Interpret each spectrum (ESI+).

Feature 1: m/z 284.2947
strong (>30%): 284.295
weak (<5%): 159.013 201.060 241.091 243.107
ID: Ion formula probably C18H38NO+. This scan alone may not settle the call. tR 21.4 min. CE 21.

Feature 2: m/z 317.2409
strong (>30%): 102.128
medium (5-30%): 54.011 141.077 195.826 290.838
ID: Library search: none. Formula: undetermined. tR 21.4 min. CE 21.

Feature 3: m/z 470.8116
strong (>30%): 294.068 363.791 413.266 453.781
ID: Likely inorganic or metal-containing ion. This scan alone may not settle the call. (p = 0.78). tR 21.4 min. CE 21.

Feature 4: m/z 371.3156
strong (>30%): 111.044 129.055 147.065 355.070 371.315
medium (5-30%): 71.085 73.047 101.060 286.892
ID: Likely Di(2-ethylhexyl) adipate, CCCCC(CC)COC(=O)CCCCC(=O)OCC(CC)CCCC (C22H42O4, [M+H]+). Likely class: Fatty Acyls. (p = 0.73). tR 21.4 min. CE 21.
Assigned peaks: 71.085 C5H11+ | 101.060 C5H9O2+ | 111.044 C6H7O2+ | 129.055 C6H9O3+ | 147.065 C6H11O4+ | 371.315 precursor
Structure candidates for C22H42O4 [M+H]+, most likely first: Di(2-ethylhexyl) adipate, CCCCC(CC)COC(=O)CCCCC(=O)OCC(CC)CCCC: 0.73 | Dioctyl adipate, CCCCCCCCOC(=O)CCCCC(=O)OCCCCCCCC: 0.07 | none of these: 0.20

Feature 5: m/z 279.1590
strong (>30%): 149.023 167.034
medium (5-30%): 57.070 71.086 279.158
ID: [M+H]+ of C16H22O4; best candidate, uncertain: MEHP, CCCCC(CC)COC(=O)c1ccccc1C(=O)O. (p = 0.67). tR 21.4 min. CE 21.
Assigned peaks: 57.070 C4H9+ | 71.086 C5H11+ | 149.023 C8H5O3+ (C8H18O lost) | 167.034 C8H7O4+ (C8H16 lost) | 279.158 precursor
Structure candidates for C16H22O4 [M+H]+, most likely first: MEHP, CCCCC(CC)COC(=O)c1ccccc1C(=O)O: 0.67 | Octyl hydrogen phthalate, CCCCCCCCOC(=O)c1ccccc1C(=O)O: 0.04 | none of these: 0.29

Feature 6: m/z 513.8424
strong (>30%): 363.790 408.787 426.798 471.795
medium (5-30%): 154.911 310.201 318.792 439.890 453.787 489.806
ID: Likely inorganic or metal-containing ion. (p = 0.80). tR 21.4 min. CE 21.

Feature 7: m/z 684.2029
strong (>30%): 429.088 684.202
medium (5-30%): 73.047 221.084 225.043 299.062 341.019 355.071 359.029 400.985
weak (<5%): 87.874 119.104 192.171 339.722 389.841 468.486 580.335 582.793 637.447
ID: Likely siloxane background ion. (p = 0.95). tR 21.4 min. CE 21.

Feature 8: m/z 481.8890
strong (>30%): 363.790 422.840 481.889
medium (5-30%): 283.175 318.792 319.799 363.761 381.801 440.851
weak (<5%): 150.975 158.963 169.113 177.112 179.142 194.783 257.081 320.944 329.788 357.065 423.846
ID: Likely inorganic or metal-containing ion. (p = 0.80). tR 21.4 min. CE 21.

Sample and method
Organism or sample type: Homo sapiens; human cytomegalovirus
Acquired on: Thermo Orbitrap Exploris 240
This injection: material: cultured primary fibroblast cells; method: positive mode, reversed phase C18; treatment: HCMV infection with phosphonoacetic acid; time: 72 hours post infection; dose: 100 ug/mL; strain: primary human foreskin fibroblasts (HFF)
Title: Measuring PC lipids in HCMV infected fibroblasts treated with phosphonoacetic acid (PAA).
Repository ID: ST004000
